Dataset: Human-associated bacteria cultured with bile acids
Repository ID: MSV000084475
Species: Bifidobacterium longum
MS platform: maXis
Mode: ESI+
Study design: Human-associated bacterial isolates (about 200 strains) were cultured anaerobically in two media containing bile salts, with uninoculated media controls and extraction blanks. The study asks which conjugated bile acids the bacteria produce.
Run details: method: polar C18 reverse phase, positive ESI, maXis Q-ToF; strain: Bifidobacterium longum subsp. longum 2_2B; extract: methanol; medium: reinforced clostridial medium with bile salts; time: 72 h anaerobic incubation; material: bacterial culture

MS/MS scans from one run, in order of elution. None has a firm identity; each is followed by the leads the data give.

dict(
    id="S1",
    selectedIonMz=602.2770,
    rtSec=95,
    data=[(86.0965,22,"C5H12N+"),(127.0488,15),(143.0820,22,"C6H11N2O2+"),(147.0767,48,"C5H11N2O3+"),(152.0576,22),(171.0799,91,"C12H11O+"),(188.0973,16),(207.0785,14,"C13H9N3+•"),(228.0981,14),(244.1282,19,"C10H18N3O4+"),(256.1654,51,"C12H22N3O3+"),(260.1604,34),(282.1613,15),(284.1632,36),(286.1048,25),(343.1223,17),(413.2139,18),(428.2059,15),(430.2320,100),(431.2321,26),(584.2670,16,"C24H38N7O10+ (loss of H2O)"),(598.2598,15)]
)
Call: Likely formula C24H39N7O11 ([M+H]+, ion C24H40N7O11+). Likely class: Carboxylic acids and derivatives. This scan alone may not settle the call.

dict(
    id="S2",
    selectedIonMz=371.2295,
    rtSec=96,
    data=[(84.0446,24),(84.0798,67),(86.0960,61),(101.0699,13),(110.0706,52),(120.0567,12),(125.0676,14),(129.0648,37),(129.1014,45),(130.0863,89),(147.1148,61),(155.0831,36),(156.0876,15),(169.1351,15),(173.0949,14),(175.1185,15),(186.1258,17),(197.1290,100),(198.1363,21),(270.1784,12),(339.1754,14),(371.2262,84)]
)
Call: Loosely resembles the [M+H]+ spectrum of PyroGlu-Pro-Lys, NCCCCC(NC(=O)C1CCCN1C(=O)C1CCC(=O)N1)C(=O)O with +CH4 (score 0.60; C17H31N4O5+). Tentative formulas, best first: C17H31N4O5+ (score 0.09, explains 69%). By mass alone: 110.0706 C5H8N3+, 86.0960 C5H12N+, 84.0798 C5H10N+, 84.0446 C4H6NO+.

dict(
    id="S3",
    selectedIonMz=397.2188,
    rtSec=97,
    data=[(86.0610,9),(86.0959,13,"C5H12N+"),(110.0713,100,"C5H8N3+"),(111.0738,8),(112.0846,10),(115.0848,9),(127.0850,10),(129.1000,11),(143.1174,36,"C7H15N2O+"),(156.0778,9),(157.1064,10),(169.0939,10),(169.1328,9,"C9H17N2O+"),(176.0824,10,"C9H10N3O+"),(187.1076,10,"C8H15N2O3+"),(199.1056,10),(209.1075,10,"C14H13N2+ (loss of C3H16N4O5)"),(221.1226,12),(227.1121,42),(228.1196,15),(237.1197,9,"C7H17N4O5+ (loss of C10H12N2)"),(290.1621,9,"C14H20N5O2+ (loss of C3H9NO3)")]
)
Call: Ion formula probably C17H29N6O5+. This scan alone may not settle the call.

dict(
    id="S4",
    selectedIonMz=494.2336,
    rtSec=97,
    data=[(84.0454,37),(86.0598,31,"C4H8NO+"),(86.0976,39),(148.0623,38,"C8H8N2O+•"),(164.1053,45),(194.1138,39,"C6H16N3O4+"),(196.1331,53,"C11H18NO2+"),(198.0764,41,"C9H12NO4+"),(207.1131,44,"C11H15N2O2+"),(209.1295,40,"C11H17N2O2+"),(212.1273,37,"C11H18NO3+"),(230.1368,100),(231.1432,42),(239.1417,36),(248.1507,29,"C11H22NO5+"),(255.1316,44),(279.1286,28),(293.1532,37),(321.1519,38),(323.1617,54),(410.1931,82,"C19H28N3O7+ (loss of CH8O4)"),(440.2019,27,"C20H30N3O8+ (loss of 3 H2O)")]
)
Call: Ion formula probably C20H36N3O11+. This scan alone may not settle the call.

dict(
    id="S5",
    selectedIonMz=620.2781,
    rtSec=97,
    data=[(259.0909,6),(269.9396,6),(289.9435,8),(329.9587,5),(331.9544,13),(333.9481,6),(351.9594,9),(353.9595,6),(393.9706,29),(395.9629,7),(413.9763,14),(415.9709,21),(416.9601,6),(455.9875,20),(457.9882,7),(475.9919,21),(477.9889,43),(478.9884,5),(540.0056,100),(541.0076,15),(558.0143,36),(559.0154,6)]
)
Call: The ion is C25H42N5O13+. This scan alone may not settle the call. Much of the strong signal is not assigned to this ion.

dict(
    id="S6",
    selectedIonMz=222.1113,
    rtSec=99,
    data=[(79.0542,8,"C6H7+ (loss of C6H9NO3)"),(84.0803,20,"C5H10N+ (loss of C7H6O3)"),(86.0956,15,"C5H12N+ (loss of C7H4O3)"),(91.0558,8),(110.0691,17),(110.9754,8),(112.0926,7),(119.0726,34,"C8H9N+•"),(121.0634,10),(129.1003,16),(130.0670,14),(141.9551,11),(143.0718,9),(158.0957,82,"C11H12N+ (loss of CH2O2 + H2O)"),(159.0534,8),(159.0975,11),(173.1276,7),(176.1067,100,"C11H14NO+ (loss of CH2O2)"),(177.1127,24),(178.0395,7),(210.0868,8),(220.0995,8)]
)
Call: Likely formula C12H15NO3 ([M+H]+, ion C12H16NO3+). This scan alone may not settle the call.

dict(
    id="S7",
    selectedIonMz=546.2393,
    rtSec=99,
    data=[(86.0972,21,"C5H12N+"),(127.0881,10),(143.0807,11,"C6H11N2O2+"),(147.0766,12,"C5H11N2O3+"),(157.0965,14,"C7H13N2O2+"),(185.0940,18,"C11H11N3+•"),(186.0966,11),(187.1060,24),(197.0940,17,"C12H11N3+•"),(201.1207,14),(211.1443,13,"C11H19N2O2+"),(235.0927,33,"C8H15N2O6+"),(244.1270,18),(286.1099,22),(286.1444,12,"C17H20NO3+"),(302.1030,16),(314.1311,11,"C8H20N5O8+"),(332.1480,100),(342.1332,11,"C19H20NO5+"),(344.1862,12,"C20H26NO4+"),(430.2080,11),(473.2622,12)]
)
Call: Ion formula probably C22H36N5O11+. This scan alone may not settle the call.

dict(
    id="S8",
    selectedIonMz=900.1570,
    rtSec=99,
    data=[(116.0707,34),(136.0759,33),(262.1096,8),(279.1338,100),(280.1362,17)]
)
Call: By mass alone: 136.0759 C8H10NO+, 116.0707 C5H10NO2+.

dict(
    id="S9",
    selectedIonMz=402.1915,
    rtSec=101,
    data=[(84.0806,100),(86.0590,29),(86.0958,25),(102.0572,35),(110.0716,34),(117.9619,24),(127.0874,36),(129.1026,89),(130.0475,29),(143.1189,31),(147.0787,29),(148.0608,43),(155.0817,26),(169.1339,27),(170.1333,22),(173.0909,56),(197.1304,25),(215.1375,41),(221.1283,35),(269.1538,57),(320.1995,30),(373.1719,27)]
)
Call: By mass alone: 169.1339 C9H17N2O+, 129.1026 C6H13N2O+, 127.0874 C6H11N2O+, 86.0958 C5H12N+, 84.0806 C5H10N+.

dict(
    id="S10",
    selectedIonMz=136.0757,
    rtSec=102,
    data=[(91.0546,100,"C7H7+ (loss of CH3NO)"),(92.0569,23),(105.0415,4),(105.0590,4),(107.0497,44,"C7H7O+ (loss of CH3N)"),(115.0053,4),(117.0555,7),(118.9293,4),(119.0321,7),(119.0483,5,"C8H7O+ (loss of NH3)"),(133.9799,5)]
)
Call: The ion is C8H10NO+. This scan alone may not settle the call.

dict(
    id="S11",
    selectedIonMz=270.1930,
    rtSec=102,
    data=[(84.0829,18),(86.0967,17,"C5H12N+ (loss of C7H12N4O2)"),(95.0538,10),(95.0875,10),(98.0590,40),(110.0718,16,"C5H8N3+ (loss of C7H16N2O2)"),(112.0894,10),(113.1069,10,"C6H13N2+ (loss of C6H11N3O2)"),(129.1035,15),(138.1249,9),(161.1092,7),(166.1224,26,"C10H16NO+ (loss of C2H8N4O)"),(183.0992,7),(183.1484,61,"C10H19N2O+ (loss of C2H5N3O)"),(184.1110,7),(184.1533,14),(187.0966,8),(190.1438,10),(205.0936,11),(211.1439,100,"C11H19N2O2+ (loss of CH5N3)"),(230.0484,10),(270.1927,35,"C12H24N5O2+ (precursor)")]
)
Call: Ion formula probably C12H24N5O2+.
Chance of each structure for C12H23N5O2 [M+H]+: cyclo(L-Leu-Arg), CC(C)CC1NC(=O)C(CCCNC(=N)N)NC1=O (39%) | CCC(C)C1NC(=O)C(CCCNC(=N)N)NC1=O (in silico) (3%) | not listed (58%)

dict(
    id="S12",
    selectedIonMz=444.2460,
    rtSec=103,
    data=[(86.0976,18),(107.0493,19,"C7H7O+"),(120.0823,25),(127.0872,14,"C6H11N2O+"),(140.0716,43),(143.1189,16),(146.0571,18),(156.0656,21,"C7H10NO3+"),(157.0960,14),(178.0843,15),(187.0710,16,"C7H11N2O4+"),(189.0868,17,"C7H13N2O4+"),(209.0948,21),(215.1404,52,"C13H17N3+•"),(217.1213,15,"C14H17O2+"),(279.1347,16,"C14H19N2O4+ (loss of C5H15N3O3)"),(280.1203,100,"C17H16N2O2+•"),(281.1212,17),(357.1454,20),(358.1500,21,"C14H22N4O7+•"),(405.1663,20),(406.1618,22)]
)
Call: Likely formula C19H33N5O7 ([M+H]+, ion C19H34N5O7+). This scan alone may not settle the call.
Chance of each structure for C19H33N5O7 [M+H]+: CC(C)C(NC(=O)C1CCCN1C(=O)C(NC(=O)C(N)CCC(N)=O)C(C)O)C(=O)O (in silico) (10%) | not listed (90%)

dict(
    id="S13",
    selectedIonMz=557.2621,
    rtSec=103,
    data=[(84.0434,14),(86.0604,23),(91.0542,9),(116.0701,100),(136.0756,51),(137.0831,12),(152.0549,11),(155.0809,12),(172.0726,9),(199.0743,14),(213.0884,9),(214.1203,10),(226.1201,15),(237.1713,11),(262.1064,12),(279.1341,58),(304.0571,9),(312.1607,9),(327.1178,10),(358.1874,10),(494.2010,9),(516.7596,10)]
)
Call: Possibly a dimer of the ion at 279.1341. By mass alone: 116.0701 C5H10NO2+, 91.0542 C7H7+, 86.0604 C4H8NO+.

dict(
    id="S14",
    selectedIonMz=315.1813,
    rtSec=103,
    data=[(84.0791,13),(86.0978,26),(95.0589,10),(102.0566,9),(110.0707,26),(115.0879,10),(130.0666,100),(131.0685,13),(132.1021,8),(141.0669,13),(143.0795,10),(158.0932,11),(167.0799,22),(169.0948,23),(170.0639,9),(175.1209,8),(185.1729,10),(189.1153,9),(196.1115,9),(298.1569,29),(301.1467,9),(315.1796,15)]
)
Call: Ion formula probably C17H23N4O2+.

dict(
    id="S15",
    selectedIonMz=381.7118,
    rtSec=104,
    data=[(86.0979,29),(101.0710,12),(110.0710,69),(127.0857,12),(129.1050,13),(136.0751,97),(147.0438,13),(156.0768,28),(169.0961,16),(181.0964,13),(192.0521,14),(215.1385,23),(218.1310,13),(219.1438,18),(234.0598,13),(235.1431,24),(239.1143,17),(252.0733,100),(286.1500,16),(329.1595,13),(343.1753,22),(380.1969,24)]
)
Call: By mass alone: 110.0710 C5H8N3+, 101.0710 C4H9N2O+.

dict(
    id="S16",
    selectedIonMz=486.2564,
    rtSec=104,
    data=[(84.0842,9),(86.0962,40,"C5H12N+"),(102.0556,14,"C4H8NO2+"),(110.0718,14,"C5H8N3+"),(127.0846,12),(129.1037,15),(131.1179,28,"C6H15N2O+"),(136.0757,12,"C8H10NO+"),(147.1139,16),(148.0649,8),(167.0815,9,"C8H11N2O2+"),(171.0768,21,"C7H11N2O3+"),(173.0899,10),(181.0979,10,"C9H13N2O2+"),(187.1085,17,"C8H15N2O3+"),(211.1108,10,"C15H15O+"),(212.1451,8),(217.0822,9,"C8H13N2O5+"),(226.1297,13),(242.1511,19),(245.1128,100,"C10H17N2O5+"),(286.1427,8)]
)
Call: Ion formula probably C21H36N5O8+.

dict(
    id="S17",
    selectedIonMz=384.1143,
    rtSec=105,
    data=[(84.0453,15,"C4H6NO+"),(84.0807,18,"C5H10N+"),(102.0553,5,"C4H8NO2+"),(110.0727,12),(119.0497,7,"C8H7O+"),(120.0806,8,"C8H10N+"),(127.0858,6,"C6H11N2O+"),(129.1024,15,"C6H13N2O+"),(136.0747,26),(162.0780,18,"C7H8N5+"),(171.0794,5),(188.0538,12,"C5H8N4O4+•"),(192.0527,15,"C9H8N2O3+•"),(206.0636,10),(211.1164,6),(212.1046,5),(215.1419,12),(234.0620,10),(235.0641,6),(252.0721,100,"C9H10N5O4+ (piece *n1cnc2c(NC(CC(=O)O)C(=O)O)ncnc21)"),(253.0714,10),(286.1483,11)]
)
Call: [M+H]+ of C14H17N5O8, probably S-N6-succinyladenosine, O=C(O)CC(Nc1ncnc2c1ncn2C1OC(CO)C(O)C1O)C(=O)O.
Chance of each structure for C14H17N5O8 [M+H]+: S-N6-succinyladenosine, O=C(O)CC(Nc1ncnc2c1ncn2C1OC(CO)C(O)C1O)C(=O)O (87%) | not listed (13%)

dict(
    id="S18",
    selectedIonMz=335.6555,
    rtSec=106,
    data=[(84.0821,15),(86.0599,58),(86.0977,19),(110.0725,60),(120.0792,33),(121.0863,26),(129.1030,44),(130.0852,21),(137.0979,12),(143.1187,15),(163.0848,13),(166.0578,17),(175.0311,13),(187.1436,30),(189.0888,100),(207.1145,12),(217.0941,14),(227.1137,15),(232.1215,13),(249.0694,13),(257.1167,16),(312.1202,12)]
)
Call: By mass alone: 129.1030 C6H13N2O+, 121.0863 C5H13O3+, 86.0599 C4H8NO+.

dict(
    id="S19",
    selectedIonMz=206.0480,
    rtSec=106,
    data=[(75.0442,10,"C3H7O2+ (loss of C4H5NO2S)"),(84.0806,16,"C5H10N+ (loss of C2H2O4S)"),(84.9614,17),(86.0058,53,"C3H4NS+ (loss of C4H8O4)"),(86.9895,24,"C3H3OS+ (loss of C4H9NO3)"),(99.0208,10),(100.0221,100,"C4H6NS+ (loss of C3H6O4)"),(104.9935,7),(108.0126,7),(110.0754,7),(113.0294,15),(114.0389,20),(121.0985,11),(132.0095,10),(138.0518,7),(142.0341,28),(142.0643,9),(146.0263,42,"C5H8NO2S+ (loss of C2H4O2)"),(162.0472,8),(169.0625,7),(187.0890,10),(193.0358,10)]
)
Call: Likely formula C7H11NO4S ([M+H]+, ion C7H12NO4S+). Likely class: Carboxylic acids and derivatives.
Chance of each structure for C7H11NO4S [M+H]+: Telmesteine, CCOC(=O)N1CSCC1C(=O)O (7%) | Dacisteine, CC(=O)NC(CSC(C)=O)C(=O)O (5%) | OCC1=NC2C(OCC(O)C2O)S1 (4%) | not listed (84%)

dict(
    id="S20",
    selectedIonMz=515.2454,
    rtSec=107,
    data=[(84.0447,53,"C4H6NO+"),(86.0965,40,"C5H12N+"),(102.0555,30,"C4H8NO2+"),(127.0854,35),(129.0650,13,"C5H9N2O2+"),(129.1017,13,"C6H13N2O+"),(130.0504,16,"C5H8NO3+"),(141.1036,12),(148.0589,32),(155.0830,54),(186.1263,18),(197.1282,46,"C10H17N2O2+"),(205.0838,26,"C8H9N6O+"),(215.1402,100,"C10H19N2O3+"),(230.1381,16,"C11H20NO4+"),(241.0831,90),(243.1341,17),(244.1303,15),(259.0944,86,"C11H11N6O2+"),(302.1342,82,"C12H20N3O6+"),(303.1370,19),(435.2240,16)]
)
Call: Ion formula probably C21H35N6O9+.

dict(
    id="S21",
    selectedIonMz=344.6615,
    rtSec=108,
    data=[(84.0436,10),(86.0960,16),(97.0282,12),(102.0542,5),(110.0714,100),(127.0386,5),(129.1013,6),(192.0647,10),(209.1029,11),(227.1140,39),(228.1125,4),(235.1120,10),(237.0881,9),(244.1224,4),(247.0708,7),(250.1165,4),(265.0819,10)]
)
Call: By mass alone: 102.0542 C4H8NO2+, 86.0960 C5H12N+, 84.0436 C4H6NO+.

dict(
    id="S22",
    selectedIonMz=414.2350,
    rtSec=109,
    data=[(84.0469,21),(84.0820,17),(86.0623,22),(86.0945,44),(101.1082,23,"C5H13N2+"),(102.0549,14,"C4H8NO2+"),(110.0682,18),(112.0789,17),(127.0840,45),(129.1030,24,"C6H13N2O+"),(130.0515,20),(136.0748,24,"C8H10NO+"),(143.1182,24,"C7H15N2O+"),(147.0765,44,"C5H11N2O3+"),(155.0825,100,"C7H11N2O2+"),(169.1010,15,"C13H13+"),(169.1315,19),(171.1113,26),(187.1082,52,"C8H15N2O3+"),(222.0453,14),(286.1511,20,"C11H20N5O4+ (loss of C7H12O2)"),(414.2357,24,"C18H32N5O6+ (precursor)")]
)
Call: Ion formula probably C18H32N5O6+.
Chance of each structure for C18H31N5O6 [M+H]+: CC(C)CC(NC(=O)CNC(=O)C1CCCN1)C(=O)NC(CCC(N)=O)C(=O)O (32%) | not listed (68%)
